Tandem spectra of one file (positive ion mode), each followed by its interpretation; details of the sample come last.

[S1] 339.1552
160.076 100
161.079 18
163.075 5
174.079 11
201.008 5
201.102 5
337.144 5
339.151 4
Likely formula C16H22N2O6 ([M+H]+, ion C16H23N2O6+). Estimated probability 0.90. RT = 0.6 min.
Annotated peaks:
201.102: C12H13N2O+
174.079: C10H10N2O+•
163.075: C10H11O2+
160.076: C10H10NO+
Possible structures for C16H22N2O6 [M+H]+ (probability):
8% OCC1OC(NCCc2c[nH]c3ccc(O)cc23)C(O)C(O)C1O (in silico)
6% O=CC(NCCc1c[nH]c2ccc(O)cc12)C(O)C(O)C(O)CO (in silico)
3% Desoxyfructo-serotonin, O=C(CNCCc1c[nH]c2ccc(O)cc12)C(O)C(O)C(O)CO
83% not listed

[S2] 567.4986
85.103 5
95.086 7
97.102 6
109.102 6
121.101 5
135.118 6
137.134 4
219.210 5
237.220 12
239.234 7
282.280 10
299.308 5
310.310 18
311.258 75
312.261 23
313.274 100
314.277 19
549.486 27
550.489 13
Candidate ion formulas, none certain: C35H67O5+, score 0.85. If right, neutral C35H66O5, [M+H]+. If C35H67O5+: peaks explained: 313.274 C19H37O3+, 311.258 C19H35O3+, 219.210 C16H27+, 135.118 C10H15+, 121.101 C9H13+, 109.102 C8H13+, 97.102 C7H13+, 95.086 C7H11+. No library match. RT = 10.6 min

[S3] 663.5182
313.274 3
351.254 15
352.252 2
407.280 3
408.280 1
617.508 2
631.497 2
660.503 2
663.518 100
Likely formula C38H72O7 ([M+Na]+, ion C38H72NaO7+). This scan alone may not settle the call. Estimated probability 0.79. RT = 10.9 min.
Annotated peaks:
663.518: precursor
351.254: C21H35O4+
313.274: C19H37O3+

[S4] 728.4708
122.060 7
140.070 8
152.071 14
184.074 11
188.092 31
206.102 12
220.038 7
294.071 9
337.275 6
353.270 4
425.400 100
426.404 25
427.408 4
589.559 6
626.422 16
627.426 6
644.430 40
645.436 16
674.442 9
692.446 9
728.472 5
Low-mass fragments fit 152.071 C8H10NO2+, 122.060 C7H8NO+. Formula: undetermined. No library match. RT = 9.3 min

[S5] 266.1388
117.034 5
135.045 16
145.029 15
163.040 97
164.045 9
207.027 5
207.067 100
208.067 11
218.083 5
[M]+ of C14H20NO4; best candidate, uncertain: Caffeoylcholine, C[N+](C)(C)CCOC(=O)C=Cc1ccc(O)c(O)c1. Estimated probability 0.69. RT = 1.1 min.
Annotated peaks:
207.067: C11H11O4+ (loss of C3H9N)
163.040: C9H7O3+
145.029: C9H5O2+
135.045: C8H7O2+
117.034: C8H5O+
Possible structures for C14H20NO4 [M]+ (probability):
69% Caffeoylcholine, C[N+](C)(C)CCOC(=O)C=Cc1ccc(O)c(O)c1
31% not listed

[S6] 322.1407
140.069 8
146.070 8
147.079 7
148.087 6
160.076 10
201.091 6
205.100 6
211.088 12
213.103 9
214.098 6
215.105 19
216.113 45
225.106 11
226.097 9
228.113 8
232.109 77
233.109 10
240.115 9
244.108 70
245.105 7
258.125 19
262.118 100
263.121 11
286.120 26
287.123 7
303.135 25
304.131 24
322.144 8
Likely formula C15H19N3O5 ([M+H]+, ion C15H20N3O5+). Estimated probability 0.95. RT = 0.6 min.
Annotated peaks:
322.144: precursor
286.120: C15H16N3O3+ (loss of 2 H2O)
258.125: C14H16N3O2+ (loss of CH2O2 + H2O)
244.108: C13H14N3O2+ (loss of C2H6O3)
232.109: C12H14N3O2+ (loss of C3H6O3)
228.113: C13H14N3O+ (loss of C2H6O4)
216.113: C12H14N3O+
215.105: C12H13N3O+•
214.098: C12H12N3O+
213.103: C13H13N2O+
201.091: C13H13O2+
160.076: C10H10NO+
148.087: C8H10N3+

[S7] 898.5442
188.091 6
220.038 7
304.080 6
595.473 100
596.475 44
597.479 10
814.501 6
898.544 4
Best ion formula, uncertain: C47H81NO13P+. Estimated probability 0.81. RT = 9.5 min.
Annotated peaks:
898.544: precursor
304.080: C8H19NO9P+
220.038: C7H11NO5P+
188.091: C8H14NO4+

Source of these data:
Source given for the study: food metagenome
Mass spectrometer: maXis
Method: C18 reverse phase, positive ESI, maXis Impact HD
Extract: ethanol-water
Material: food
Project: GFOP - Food - Plate1-26;28
Tags: Food, Global FoodOmics, GFOP, Beverage
